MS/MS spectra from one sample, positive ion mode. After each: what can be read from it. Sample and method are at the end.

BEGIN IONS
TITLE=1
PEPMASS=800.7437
800.7408 100 C52H98NO4+ (precursor)
782.7343 93 C52H96NO3+
599.4994 25
522.5231 21 C34H68NO2+
783.6497 19
262.2523 18 C18H32N+
503.4048 17
520.5054 15
500.4796 14
505.4204 13
577.5090 7
479.4098 7 C30H55O4+
501.3953 6
518.4905 6 C34H64NO2+
597.4899 5
540.5317 5 C34H70NO3+
544.5043 5
545.4531 5 C35H61O4+
END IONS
Ion formula probably C52H98NO4+. A better scan would help confirm this. RT = 9.3 min.
Chance of each structure for C52H97NO4 [M+H]+: CCCCCC=CCC=CCCCCCCCC(=O)OCC(NC(=O)CCCCCCCCCCCCCCC)C(O)C=CCCCCCCCCCCCCC (in silico) 0.11; something else 0.89

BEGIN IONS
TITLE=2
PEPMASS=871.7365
871.7323 100 C55H99O7+ (precursor)
615.4948 21 C39H67O5+
577.5168 19 C37H69O4+
589.4803 15 C37H65O5+
277.2154 4 C18H29O2+
179.1440 2 C12H19O+
591.4934 1
END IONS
Ion formula probably C55H99O7+. RT = 9.4 min

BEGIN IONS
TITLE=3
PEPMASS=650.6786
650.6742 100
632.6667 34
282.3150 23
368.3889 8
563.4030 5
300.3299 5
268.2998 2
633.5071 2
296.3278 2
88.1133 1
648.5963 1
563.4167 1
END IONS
Tentative formulas, best first: C43H88NO2+, score 0.95. Top candidate: [M+H]+ of C43H87NO2. Under C43H88NO2+: fragments: 632.6667 C43H86NO+, 368.3889 C24H50NO+, 282.3150 C19H40N+, 268.2998 C18H38N+. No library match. RT = 9.4 min

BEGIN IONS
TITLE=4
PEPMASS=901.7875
884.7702 100 C56H102NO6+
601.5174 79
883.7711 75
743.6142 73 C47H83O6+
603.5332 55
602.5204 47
619.5222 41
866.7544 27 C56H100NO5+
819.6461 27
604.5374 21
617.5145 19 C39H69O5+
599.5012 19
616.4977 16
600.5058 15
869.7101 12
621.5347 10 C38H71NO5+•
576.5027 8
866.7932 8
END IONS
Ion formula probably C56H105N2O6+. Another ion of the same compound would help confirm this. RT = 9.5 min

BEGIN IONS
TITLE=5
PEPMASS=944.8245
645.5437 100 C41H73O5+
927.7626 85
599.4999 72 C39H67O4+
617.5138 65 C39H69O5+
647.4998 57
603.5282 52
623.4969 51
631.5657 47 C41H75O4+
649.5200 35
597.4856 32
629.5491 25 C41H73O4+
647.5580 23 C41H75O5+
643.5286 22 C41H71O5+
625.5139 15
619.5219 10
601.5206 9 C39H69O4+
337.2743 8 C21H37O3+
621.4912 7
END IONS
C59H110NO7+; most likely C59H106O7 as [M+NH4]+. No structure assigned. Class: Glycerolipids. RT = 9.8 min

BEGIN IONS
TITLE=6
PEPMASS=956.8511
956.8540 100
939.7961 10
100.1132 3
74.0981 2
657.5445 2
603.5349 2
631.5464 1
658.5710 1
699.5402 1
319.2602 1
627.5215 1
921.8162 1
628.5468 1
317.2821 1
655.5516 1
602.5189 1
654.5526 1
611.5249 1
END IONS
Formula: undetermined. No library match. RT = 10.5 min

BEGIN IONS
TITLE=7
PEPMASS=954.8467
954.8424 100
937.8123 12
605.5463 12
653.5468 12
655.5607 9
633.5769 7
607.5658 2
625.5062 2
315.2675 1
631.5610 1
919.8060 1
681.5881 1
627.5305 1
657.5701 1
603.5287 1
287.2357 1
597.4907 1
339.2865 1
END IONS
The ion is C61H112NO6+. RT = 10.8 min

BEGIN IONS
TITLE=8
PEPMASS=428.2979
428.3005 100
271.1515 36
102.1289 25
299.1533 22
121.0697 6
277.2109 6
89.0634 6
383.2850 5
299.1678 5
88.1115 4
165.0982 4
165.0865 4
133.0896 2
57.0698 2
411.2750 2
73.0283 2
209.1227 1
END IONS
By mass alone: 88.1115 C5H14N+, 57.0698 C4H9+. Formula: undetermined. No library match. RT = 11.0 min

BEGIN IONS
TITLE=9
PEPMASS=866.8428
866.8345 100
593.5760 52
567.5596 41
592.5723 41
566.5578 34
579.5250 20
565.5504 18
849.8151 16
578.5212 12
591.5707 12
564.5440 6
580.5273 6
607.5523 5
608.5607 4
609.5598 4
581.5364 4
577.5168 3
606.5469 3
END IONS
Ion formula probably C55H110NO5+. What was isolated is the M+2 isotope of that ion. RT = 11.1 min

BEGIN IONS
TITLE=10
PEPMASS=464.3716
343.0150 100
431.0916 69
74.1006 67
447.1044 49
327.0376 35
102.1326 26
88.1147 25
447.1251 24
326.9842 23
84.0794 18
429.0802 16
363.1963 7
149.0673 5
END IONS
Ion formula probably C28H50NO4+. A better scan would help confirm this. Some main peaks are unassigned, so the spectrum may be mixed. RT = 11.6 min

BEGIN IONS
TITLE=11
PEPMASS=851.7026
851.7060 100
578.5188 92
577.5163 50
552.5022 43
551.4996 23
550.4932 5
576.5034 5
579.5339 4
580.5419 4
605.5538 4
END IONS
Ion formula probably C53H96NaO6+. Another ion of the same compound would help confirm this. RT = 11.7 min

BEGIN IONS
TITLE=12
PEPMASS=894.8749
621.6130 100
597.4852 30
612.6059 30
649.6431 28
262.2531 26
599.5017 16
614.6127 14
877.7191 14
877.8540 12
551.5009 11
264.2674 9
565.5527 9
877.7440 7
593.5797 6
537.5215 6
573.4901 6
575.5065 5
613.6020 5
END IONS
The ion is C57H116NO5+. A better scan would help confirm this. RT = 11.7 min

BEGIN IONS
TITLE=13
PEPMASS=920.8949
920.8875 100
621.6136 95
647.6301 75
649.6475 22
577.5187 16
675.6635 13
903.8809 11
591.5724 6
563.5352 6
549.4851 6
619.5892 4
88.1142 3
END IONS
Formula: undetermined. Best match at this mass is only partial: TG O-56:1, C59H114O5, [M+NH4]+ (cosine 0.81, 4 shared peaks). RT = 11.7 min

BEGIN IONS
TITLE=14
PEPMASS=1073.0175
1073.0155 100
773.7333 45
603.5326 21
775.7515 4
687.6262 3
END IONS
The ion is C69H134NO6+. RT = 12.6 min

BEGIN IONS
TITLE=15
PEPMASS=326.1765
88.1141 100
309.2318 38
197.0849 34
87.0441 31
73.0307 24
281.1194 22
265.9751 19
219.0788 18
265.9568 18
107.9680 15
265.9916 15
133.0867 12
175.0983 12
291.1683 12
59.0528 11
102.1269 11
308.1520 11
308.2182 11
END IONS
Neutral losses: C2H7N to 281.1194. By mass alone: 133.0867 C6H13O3+, 102.1269 C6H16N+, 87.0441 C4H7O2+. Formula: undetermined. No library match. RT = 14.1 min

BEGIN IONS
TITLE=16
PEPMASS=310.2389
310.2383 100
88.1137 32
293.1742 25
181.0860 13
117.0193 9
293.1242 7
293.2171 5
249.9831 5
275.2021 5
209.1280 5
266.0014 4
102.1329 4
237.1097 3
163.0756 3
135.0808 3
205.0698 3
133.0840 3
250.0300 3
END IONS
Neutral losses: H2O + NH3 to 275.2021. By mass alone: 135.0808 C9H11O+. Formula: undetermined. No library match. RT = 14.6 min

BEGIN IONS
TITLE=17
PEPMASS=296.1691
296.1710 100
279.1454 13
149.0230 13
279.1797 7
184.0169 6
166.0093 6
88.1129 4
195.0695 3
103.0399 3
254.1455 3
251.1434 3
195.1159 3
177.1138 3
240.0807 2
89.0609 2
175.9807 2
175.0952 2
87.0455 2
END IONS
By mass alone: 88.1129 C5H14N+. Formula: undetermined. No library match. RT = 15.3 min

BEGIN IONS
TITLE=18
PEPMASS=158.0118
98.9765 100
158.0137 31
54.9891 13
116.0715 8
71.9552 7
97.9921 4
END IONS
Likely inorganic or metal-containing ion. RT = 15.3 min

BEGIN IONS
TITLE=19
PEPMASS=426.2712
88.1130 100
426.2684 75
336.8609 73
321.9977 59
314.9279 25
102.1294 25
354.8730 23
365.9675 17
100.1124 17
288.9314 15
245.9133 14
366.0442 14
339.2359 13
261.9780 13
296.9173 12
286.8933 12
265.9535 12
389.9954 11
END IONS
By mass alone: 100.1124 C6H14N+, 88.1130 C5H14N+. Formula: undetermined. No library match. RT = 16.1 min

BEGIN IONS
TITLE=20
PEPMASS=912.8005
912.7876 100
827.7097 15 C53H95O6+
854.7359 5 C55H98O6+•
827.6752 3
615.5295 2
895.7866 2
854.7124 2
627.5049 2
625.5125 2
852.9472 2
825.4961 2
521.4230 1 C32H57O5+
790.6702 1
833.5193 1
59.0626 1
END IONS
C58H106NO6+; most likely C58H102O6 as [M+NH4]+. No structure assigned. RT = 16.4 min

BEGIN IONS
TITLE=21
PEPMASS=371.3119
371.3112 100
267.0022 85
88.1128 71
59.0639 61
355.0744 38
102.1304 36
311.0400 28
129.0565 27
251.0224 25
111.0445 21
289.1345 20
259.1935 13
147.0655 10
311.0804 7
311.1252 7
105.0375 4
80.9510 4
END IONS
By mass alone: 111.0445 C6H7O2+, 88.1128 C5H14N+. Formula: undetermined. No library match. RT = 16.5 min

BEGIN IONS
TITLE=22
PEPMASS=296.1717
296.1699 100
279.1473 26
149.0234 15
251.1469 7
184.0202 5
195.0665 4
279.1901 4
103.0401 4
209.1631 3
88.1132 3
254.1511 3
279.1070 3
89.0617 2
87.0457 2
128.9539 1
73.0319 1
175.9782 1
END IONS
Neutral losses: NH3 to 279.1473. Tentative formulas, best first: C16H23N3NaO+, score 0.21. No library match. RT = 17.0 min

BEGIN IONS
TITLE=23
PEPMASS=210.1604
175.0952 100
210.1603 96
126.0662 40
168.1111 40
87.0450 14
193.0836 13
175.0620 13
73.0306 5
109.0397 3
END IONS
Ion formula probably C11H20N3O+. The call may need more than this one scan. RT = 17.4 min

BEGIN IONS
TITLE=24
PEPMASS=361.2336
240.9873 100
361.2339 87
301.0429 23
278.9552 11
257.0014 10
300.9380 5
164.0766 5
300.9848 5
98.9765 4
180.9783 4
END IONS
Ion formula probably C20H34NaO4+. Another ion of the same compound would help confirm this. RT = 17.7 min

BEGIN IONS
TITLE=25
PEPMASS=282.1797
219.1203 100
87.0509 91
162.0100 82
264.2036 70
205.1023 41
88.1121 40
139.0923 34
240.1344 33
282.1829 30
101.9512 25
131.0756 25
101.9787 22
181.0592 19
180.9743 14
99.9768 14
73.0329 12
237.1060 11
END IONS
Neutral losses: C3H6 to 240.1344. By mass alone: 88.1121 C5H14N+. Formula: undetermined. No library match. RT = 18.0 min

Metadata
Source: Homo sapiens
This injection: method: QTOF positive mode; treatment: before acute exercise; material: subcutaneous adipose tissue
Study: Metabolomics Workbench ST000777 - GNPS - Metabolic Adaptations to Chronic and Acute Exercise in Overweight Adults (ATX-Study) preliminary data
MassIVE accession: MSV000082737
